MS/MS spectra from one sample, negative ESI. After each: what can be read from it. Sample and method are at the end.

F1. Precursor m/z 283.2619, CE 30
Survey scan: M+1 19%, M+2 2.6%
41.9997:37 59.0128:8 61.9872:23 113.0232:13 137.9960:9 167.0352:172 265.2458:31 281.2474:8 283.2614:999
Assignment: Ion formula C18H35O2-; adduct and structure open. Elutes at 44 s.

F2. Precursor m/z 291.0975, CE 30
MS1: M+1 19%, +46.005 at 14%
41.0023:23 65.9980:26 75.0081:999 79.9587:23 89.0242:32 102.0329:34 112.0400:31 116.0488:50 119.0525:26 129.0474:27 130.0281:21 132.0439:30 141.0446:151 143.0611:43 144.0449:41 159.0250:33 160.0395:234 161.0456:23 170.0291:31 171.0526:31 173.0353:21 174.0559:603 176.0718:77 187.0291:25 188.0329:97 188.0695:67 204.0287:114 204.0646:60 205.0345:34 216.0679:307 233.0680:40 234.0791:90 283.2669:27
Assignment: Tentative composition C14H15N2O5-. Elutes at 44 s.
Assigned peaks: m/z 75.0081 C2H3O3- | m/z 141.0446 C9H5N2- (C5H10O5 lost) | m/z 143.0611 C9H7N2- (C5H8O5 lost) | m/z 144.0449 C9H6NO- (C5H9NO4 lost) | m/z 160.0395 C9H6NO2- (C5H9NO3 lost) | m/z 174.0559 C10H8NO2- (C4H7NO3 lost) | m/z 176.0718 C10H10NO2- (C4H5NO3 lost) | m/z 204.0287 C10H6NO4- (C4H9NO lost) | m/z 204.0646 C11H10NO3- (C3H5NO2 lost) | m/z 216.0679 C12H10NO3- (C2H5NO2 lost) | m/z 234.0791 C12H12NO4- (C2H3NO lost)

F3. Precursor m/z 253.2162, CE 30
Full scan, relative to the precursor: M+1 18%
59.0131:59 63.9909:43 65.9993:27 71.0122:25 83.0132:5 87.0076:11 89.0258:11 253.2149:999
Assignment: A weak lead: FA 16:1, C16H30O2, [M-H]-. Elutes at 45 s.

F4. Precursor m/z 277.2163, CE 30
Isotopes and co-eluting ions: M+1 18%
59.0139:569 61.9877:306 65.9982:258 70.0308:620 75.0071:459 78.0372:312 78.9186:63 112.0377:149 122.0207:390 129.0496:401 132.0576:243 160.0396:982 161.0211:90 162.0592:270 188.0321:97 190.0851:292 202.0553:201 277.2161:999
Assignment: Ion formula C16H30NaO2-; adduct and structure open. This ion alone may not settle the call. Some main peaks are unassigned, so the spectrum may be mixed. Elutes at 45 s.

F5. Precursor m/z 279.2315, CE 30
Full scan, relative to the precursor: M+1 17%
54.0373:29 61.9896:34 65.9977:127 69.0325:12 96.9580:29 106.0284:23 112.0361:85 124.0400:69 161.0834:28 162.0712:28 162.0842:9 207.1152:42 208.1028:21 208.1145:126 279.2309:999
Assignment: Tentative composition C18H31O2-. This scan alone may not settle the call. Elutes at 45 s.

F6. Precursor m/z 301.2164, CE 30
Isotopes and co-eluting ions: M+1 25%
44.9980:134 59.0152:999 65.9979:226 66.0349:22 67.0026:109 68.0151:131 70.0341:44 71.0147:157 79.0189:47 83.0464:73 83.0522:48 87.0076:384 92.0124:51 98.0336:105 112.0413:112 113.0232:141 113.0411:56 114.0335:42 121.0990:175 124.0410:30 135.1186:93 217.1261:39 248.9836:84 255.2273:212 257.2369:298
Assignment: Ion formula C20H29O2-; adduct and structure open. This scan alone may not settle the call. Some main peaks are unassigned, so the spectrum may be mixed. Elutes at 45 s.

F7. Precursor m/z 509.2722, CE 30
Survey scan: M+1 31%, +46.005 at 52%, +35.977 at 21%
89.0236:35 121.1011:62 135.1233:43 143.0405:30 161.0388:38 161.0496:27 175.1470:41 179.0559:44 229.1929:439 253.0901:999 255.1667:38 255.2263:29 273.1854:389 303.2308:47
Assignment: Likely the lipid MGMG 18:5 (C27H42O9, [M-H]-). Elutes at 45 s.
Assigned peaks: m/z 121.1011 C9H13- | m/z 179.0559 C6H11O6- | m/z 253.0901 C9H17O8- | m/z 273.1854 C18H25O2- | m/z 303.2308 C20H31O2-

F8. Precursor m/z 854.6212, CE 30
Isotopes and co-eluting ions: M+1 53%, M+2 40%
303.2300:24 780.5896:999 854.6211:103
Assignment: Ion C48H89NO9P-, likely [M+CH3COO]- of C46H86NO7P; structure open. Likely class: Glycerophospholipids. This scan alone may not settle the call. Elutes at 45 s.
Assigned peaks: m/z 780.5896 C45H83NO7P- (C3H6O2 lost) | m/z 854.6211 C48H89NO9P- precursor

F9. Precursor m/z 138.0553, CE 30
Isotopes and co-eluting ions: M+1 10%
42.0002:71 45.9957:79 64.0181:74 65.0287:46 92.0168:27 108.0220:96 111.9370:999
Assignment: Tentative composition C7H8NO2-. This scan alone may not settle the call. Some main peaks are unassigned, so the spectrum may be mixed. Elutes at 45 s.

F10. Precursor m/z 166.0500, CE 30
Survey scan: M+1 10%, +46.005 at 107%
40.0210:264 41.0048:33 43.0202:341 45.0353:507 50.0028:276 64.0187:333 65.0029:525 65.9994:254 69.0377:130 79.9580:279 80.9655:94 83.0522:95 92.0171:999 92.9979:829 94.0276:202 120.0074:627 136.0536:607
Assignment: Ion formula C8H8NO3-; adduct and structure open. Elutes at 46 s.
Assigned peaks: m/z 40.0210 C2H2N- (C6H6O3 lost) | m/z 43.0202 C2H3O- (C6H5NO2 lost) | m/z 45.0353 C2H5O- (C6H3NO2 lost) | m/z 50.0028 C3N- (C5H8O3 lost) | m/z 64.0187 C4H2N- (C4H6O3 lost) | m/z 65.0029 C4HO- (C4H7NO2 lost) | m/z 65.9994 C3NO- (C5H8O2 lost) | m/z 83.0522 C5H7O- (C3HNO2 lost)

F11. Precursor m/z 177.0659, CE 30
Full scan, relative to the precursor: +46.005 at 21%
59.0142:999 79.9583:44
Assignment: Tentative composition C9H9N2O2-. Elutes at 46 s.
Assigned peaks: m/z 59.0142 C2H3O2- (C7H6N2 lost)

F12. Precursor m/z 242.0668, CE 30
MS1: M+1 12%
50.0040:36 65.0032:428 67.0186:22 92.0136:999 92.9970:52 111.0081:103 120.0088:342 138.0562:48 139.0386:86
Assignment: Ion C10H12NO6-, likely [M-H]- of C10H13NO6; structure open. Elutes at 46 s.
Assigned peaks: m/z 65.0032 C4HO- (C6H11NO5 lost) | m/z 111.0081 C5H3O3- (C5H9NO3 lost) | m/z 138.0562 C7H8NO2- (C3H4O4 lost) | m/z 139.0386 C7H7O3- (C3H5NO3 lost)

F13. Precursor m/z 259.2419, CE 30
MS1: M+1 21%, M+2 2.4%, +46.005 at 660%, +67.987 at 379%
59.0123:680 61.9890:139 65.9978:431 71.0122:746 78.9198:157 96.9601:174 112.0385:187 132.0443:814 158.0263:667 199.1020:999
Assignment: Tentative composition C19H31-. Possibly formed in the source. Some main peaks are unassigned, so the spectrum may be mixed. Elutes at 46 s.

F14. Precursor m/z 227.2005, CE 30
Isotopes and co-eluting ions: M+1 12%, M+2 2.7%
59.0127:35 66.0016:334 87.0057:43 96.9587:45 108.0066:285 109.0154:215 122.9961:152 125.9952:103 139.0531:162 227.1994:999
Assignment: Tentative composition C14H27O2-. This scan alone may not settle the call. Some main peaks are unassigned, so the spectrum may be mixed. Elutes at 46 s.

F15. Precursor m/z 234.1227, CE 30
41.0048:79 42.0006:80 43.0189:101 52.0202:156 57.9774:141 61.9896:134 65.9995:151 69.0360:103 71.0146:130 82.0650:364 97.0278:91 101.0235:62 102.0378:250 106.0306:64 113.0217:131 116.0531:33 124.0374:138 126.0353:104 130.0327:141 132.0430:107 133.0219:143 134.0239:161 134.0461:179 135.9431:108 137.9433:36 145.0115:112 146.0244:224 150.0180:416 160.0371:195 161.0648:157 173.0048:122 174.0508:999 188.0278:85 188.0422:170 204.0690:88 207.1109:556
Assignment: Tentative composition C12H16N3O2-. This scan alone may not settle the call. Some main peaks are unassigned, so the spectrum may be mixed. The spectrum may be mixed. Elutes at 46 s.

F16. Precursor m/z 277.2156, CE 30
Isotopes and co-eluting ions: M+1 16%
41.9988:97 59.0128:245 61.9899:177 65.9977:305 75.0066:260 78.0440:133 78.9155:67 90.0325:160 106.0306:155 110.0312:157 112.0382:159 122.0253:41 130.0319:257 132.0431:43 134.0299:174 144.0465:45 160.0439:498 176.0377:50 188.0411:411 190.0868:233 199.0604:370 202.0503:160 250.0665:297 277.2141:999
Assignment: Ion formula C16H30NaO2-; adduct and structure open. This ion alone may not settle the call. Some main peaks are unassigned, so the spectrum may be mixed. Elutes at 46 s.

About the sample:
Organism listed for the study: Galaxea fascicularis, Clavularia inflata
MS platform: ABI Sciex 6600 TripleTOF
Time: 72 h
Treatment: heat stress (33 °C)
Material: whole coral holobiont
Method: HILIC, negative mode
Run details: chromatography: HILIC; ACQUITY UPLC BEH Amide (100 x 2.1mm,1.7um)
Dataset: Lineage-Specific Thermal Tolerance Mechanisms in Stony and Soft Corals: Insights from Photophysiology and Metabolomics
